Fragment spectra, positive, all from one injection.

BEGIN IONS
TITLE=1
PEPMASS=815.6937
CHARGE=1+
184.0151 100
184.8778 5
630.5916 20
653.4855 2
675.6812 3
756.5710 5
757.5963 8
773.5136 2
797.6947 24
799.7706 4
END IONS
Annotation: Tentatively the lipid SM 42:1;O2 (C47H95N2O6P, [M+H]+). This scan alone may not settle the call. It comes off at 64.7 min.
Annotated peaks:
- 184.0151: C7H7NO3P+
- 630.5916: C38H81NO3P+ loss of C9H15NO3

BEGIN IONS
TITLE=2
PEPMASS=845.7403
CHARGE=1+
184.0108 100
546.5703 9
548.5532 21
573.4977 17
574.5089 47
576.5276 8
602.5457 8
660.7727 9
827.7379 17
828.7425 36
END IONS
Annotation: Best ion formula, uncertain: C53H98NO6+. What was isolated is the M+1 isotope of that ion. It comes off at 64.7 min.

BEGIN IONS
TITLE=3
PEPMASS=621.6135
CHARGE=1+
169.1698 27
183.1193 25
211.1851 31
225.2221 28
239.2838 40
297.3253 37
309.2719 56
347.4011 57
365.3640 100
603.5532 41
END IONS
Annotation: Best ion formula, uncertain: C41H81O3+. This scan alone may not settle the call. Some main peaks are unassigned, so the spectrum may be mixed. It comes off at 64.8 min.

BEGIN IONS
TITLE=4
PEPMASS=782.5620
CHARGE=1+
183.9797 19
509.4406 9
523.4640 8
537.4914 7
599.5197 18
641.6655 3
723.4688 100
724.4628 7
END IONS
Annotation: Best ion formula, uncertain: C44H81NO8P+. This scan alone may not settle the call. Some main peaks are unassigned, so the spectrum may be mixed. It comes off at 64.9 min.

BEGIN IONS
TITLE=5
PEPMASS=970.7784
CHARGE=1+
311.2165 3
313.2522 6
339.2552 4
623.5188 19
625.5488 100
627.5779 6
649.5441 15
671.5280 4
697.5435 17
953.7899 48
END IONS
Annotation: Best ion formula, uncertain: C63H104NO6+. It comes off at 65.2 min.
Annotated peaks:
- 313.2522: C22H33O+
- 625.5488: C42H73O3+
- 627.5779: C46H75+
- 649.5441: C44H73O3+

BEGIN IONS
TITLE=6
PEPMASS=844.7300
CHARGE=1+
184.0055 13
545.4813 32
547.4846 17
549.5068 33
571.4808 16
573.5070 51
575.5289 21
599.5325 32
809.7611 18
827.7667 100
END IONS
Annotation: Best ion formula, uncertain: C53H98NO6+. This scan alone may not settle the call. It comes off at 65.2 min.
Annotated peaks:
- 547.4846: C32H67O6+
- 573.5070: C34H69O6+
- 599.5325: C40H71O3+

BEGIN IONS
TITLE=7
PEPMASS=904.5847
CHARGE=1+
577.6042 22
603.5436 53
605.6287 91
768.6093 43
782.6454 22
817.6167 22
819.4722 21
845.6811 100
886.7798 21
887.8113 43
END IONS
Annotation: Best ion formula, uncertain: C47H87NO13P+. This scan alone may not settle the call. It comes off at 65.2 min.

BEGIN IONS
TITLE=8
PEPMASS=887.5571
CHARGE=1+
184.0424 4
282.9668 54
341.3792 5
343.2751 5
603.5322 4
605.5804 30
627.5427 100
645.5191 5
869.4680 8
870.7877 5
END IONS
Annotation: Tentatively the lipid PI 38:4 (C47H83O13P, [M+H]+). This scan alone may not settle the call. It comes off at 65.3 min.
Annotated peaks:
- 282.9668: C3H8O13P+
- 341.3792: C23H49O+
- 603.5322: C39H71O4+

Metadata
Organism or sample type: Homo sapiens
Instrument: LTQ Orbitrap Velos
Study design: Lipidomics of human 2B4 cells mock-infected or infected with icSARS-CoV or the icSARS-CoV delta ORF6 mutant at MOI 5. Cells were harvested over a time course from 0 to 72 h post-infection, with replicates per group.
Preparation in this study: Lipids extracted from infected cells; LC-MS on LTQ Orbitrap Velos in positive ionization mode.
Time: 36 h post-infection
Material: cells
Treatment: icSARS-CoV delta ORF6 mutant infection
Method: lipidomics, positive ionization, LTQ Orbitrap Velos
Strain: 2B4
Dose: MOI 5
Project: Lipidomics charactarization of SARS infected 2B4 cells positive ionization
Tags: proteomics
